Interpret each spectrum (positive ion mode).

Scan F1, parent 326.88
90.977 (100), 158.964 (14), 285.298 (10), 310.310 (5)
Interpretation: Likely inorganic or metal-containing ion. RT 708 s.

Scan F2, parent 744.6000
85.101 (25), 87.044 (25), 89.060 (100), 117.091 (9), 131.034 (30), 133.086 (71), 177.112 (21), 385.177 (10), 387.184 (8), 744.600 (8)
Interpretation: Small ions: 133.086 C6H13O3+, 117.091 C6H13O2+, 89.060 C4H9O2+, 87.044 C4H7O2+, 85.101 C6H13+. Formula: undetermined. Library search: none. RT 709 s.

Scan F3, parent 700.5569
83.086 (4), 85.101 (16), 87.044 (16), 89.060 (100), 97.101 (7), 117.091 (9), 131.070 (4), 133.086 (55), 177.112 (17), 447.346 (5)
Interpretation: Small ions: 133.086 C6H13O3+, 117.091 C6H13O2+, 97.101 C7H13+, 89.060 C4H9O2+, 87.044 C4H7O2+, 85.101 C6H13+. Formula: undetermined. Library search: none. RT 709 s.

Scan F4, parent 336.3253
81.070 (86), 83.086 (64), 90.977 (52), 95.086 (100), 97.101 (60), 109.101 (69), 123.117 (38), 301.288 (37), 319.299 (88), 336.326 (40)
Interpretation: Small ions: 123.117 C9H15+, 109.101 C8H13+, 97.101 C7H13+, 95.086 C7H11+, 83.086 C6H11+, 81.070 C6H9+. Formula: undetermined. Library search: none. RT 711 s.

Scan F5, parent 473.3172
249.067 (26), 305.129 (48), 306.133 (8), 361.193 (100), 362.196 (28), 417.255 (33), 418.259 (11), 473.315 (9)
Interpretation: Formula: undetermined. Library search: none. RT 713 s.

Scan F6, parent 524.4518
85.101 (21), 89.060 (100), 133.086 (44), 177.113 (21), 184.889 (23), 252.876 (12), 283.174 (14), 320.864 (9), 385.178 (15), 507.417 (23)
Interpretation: Small ions: 133.086 C6H13O3+, 89.060 C4H9O2+, 85.101 C6H13+. Formula: undetermined. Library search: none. RT 714 s.

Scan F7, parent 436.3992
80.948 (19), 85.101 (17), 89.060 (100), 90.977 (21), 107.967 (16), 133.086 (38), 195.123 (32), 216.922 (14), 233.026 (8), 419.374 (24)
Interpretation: Small ions: 133.086 C6H13O3+, 89.060 C4H9O2+, 85.101 C6H13+. Formula: undetermined. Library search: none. RT 715 s.

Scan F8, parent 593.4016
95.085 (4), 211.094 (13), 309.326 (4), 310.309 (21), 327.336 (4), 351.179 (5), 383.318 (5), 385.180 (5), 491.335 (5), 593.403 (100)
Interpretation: Small ions: 95.085 C7H11+. Formula: undetermined. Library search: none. RT 720 s.

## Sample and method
Source given for the study: environmental samples
MS platform: Q Exactive
Preparation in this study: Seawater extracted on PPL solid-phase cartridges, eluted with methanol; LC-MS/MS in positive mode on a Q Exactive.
Material: seawater dissolved organic matter
Method: positive mode
Extract: PPL solid-phase extraction
Title: Marine DOM Hawaii K-Bay Survey
Keywords: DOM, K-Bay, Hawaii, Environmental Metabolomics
